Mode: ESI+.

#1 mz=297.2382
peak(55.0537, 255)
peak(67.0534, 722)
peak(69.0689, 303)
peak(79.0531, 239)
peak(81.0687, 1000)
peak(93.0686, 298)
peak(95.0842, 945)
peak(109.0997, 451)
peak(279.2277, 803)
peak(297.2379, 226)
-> Losses from the precursor: H2O to 279.2277. Low-mass fragments fit 55.0537 C4H7+. It comes off at 6.3 min.

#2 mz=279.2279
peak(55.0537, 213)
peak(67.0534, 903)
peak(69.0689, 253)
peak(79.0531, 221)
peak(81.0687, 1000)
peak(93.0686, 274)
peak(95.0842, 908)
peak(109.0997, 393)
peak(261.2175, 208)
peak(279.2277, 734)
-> Losses from the precursor: H2O to 261.2175. Low-mass fragments fit 55.0537 C4H7+. It comes off at 6.3 min.

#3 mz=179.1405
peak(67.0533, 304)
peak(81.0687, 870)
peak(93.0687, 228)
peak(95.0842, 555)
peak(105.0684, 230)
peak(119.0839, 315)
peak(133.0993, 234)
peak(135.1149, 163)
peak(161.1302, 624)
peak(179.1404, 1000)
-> Losses from the precursor: H2O to 161.1302, C2H6O to 133.0993. It comes off at 6.3 min.

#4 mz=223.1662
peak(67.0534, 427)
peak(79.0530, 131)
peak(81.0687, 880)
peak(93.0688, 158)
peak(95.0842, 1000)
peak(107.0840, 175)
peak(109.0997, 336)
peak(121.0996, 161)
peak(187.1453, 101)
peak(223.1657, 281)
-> Losses from the precursor: 2 H2O to 187.1453. It comes off at 6.3 min.

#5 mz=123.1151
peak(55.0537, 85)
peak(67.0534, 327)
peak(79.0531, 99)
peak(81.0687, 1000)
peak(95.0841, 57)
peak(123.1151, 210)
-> Losses from the precursor: C3H6 to 81.0687, C4H8 to 67.0534. Low-mass fragments fit 55.0537 C4H7+. It comes off at 6.3 min.

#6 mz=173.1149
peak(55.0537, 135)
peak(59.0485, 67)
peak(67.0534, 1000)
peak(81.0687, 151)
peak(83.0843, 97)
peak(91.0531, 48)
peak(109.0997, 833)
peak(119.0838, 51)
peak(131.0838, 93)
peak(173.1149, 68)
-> Losses from the precursor: CH2O2 + H2O to 109.0997. Low-mass fragments fit 59.0485 C3H7O+, 55.0537 C4H7+. It comes off at 6.3 min.

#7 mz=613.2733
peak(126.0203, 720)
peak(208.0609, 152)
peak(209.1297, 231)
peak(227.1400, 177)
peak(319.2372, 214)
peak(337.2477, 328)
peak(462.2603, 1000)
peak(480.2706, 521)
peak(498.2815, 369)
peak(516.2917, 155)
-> Best ion formula, uncertain: C26H47N2O10S2+. The selected precursor is its M+2 isotope peak. Confidence 0.69. It comes off at 6.3 min.

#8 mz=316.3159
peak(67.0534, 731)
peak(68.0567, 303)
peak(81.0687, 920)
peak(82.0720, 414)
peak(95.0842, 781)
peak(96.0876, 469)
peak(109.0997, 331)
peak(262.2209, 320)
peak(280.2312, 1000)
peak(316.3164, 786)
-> Not annotated. It comes off at 6.3 min.

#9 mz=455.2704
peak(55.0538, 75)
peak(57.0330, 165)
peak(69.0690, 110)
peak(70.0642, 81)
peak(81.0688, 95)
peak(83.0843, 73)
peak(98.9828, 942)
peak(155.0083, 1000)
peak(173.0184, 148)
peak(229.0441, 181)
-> Low-mass fragments fit 57.0330 C3H5O+, 55.0538 C4H7+. It comes off at 6.3 min.

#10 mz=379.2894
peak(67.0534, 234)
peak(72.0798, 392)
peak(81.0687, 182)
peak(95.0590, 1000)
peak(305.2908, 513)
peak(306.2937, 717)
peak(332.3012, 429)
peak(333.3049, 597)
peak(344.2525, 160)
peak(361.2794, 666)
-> Losses from the precursor: H2O to 361.2794, H2O + NH3 to 344.2525. Low-mass fragments fit 67.0534 C5H7+. It comes off at 6.3 min.

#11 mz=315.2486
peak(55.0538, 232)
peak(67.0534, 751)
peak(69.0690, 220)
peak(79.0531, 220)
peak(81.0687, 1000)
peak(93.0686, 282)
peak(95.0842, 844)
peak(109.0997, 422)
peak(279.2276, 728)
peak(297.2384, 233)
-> Losses from the precursor: H2O to 297.2384, 2 H2O to 279.2276. Low-mass fragments fit 55.0538 C4H7+. It comes off at 6.3 min.

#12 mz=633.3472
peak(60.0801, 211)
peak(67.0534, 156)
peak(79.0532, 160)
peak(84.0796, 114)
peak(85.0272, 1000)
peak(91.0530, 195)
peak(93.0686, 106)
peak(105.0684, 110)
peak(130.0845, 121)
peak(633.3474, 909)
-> Low-mass fragments fit 60.0801 C3H10N+. It comes off at 6.3 min.

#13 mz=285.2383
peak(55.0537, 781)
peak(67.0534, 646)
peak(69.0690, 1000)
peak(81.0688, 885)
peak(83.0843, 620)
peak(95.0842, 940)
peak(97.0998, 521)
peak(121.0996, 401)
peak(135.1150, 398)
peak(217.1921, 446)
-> Low-mass fragments fit 55.0537 C4H7+. It comes off at 6.3 min.

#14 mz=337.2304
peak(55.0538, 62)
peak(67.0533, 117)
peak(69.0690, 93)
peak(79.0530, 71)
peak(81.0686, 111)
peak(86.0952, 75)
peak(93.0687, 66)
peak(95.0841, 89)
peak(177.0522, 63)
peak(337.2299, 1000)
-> Low-mass fragments fit 55.0538 C4H7+. It comes off at 6.3 min.

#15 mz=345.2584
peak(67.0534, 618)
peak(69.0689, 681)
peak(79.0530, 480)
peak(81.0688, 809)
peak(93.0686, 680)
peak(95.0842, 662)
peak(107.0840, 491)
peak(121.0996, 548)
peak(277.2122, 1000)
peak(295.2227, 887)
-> Not annotated. It comes off at 6.3 min.

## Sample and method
Sample origin: Mus musculus
Instrument: Q Exactive
Strain: C57BL/6J
Material: feces
Method: Q Exactive
Study: Hyperglycemic Gut Antibiotic Resilience
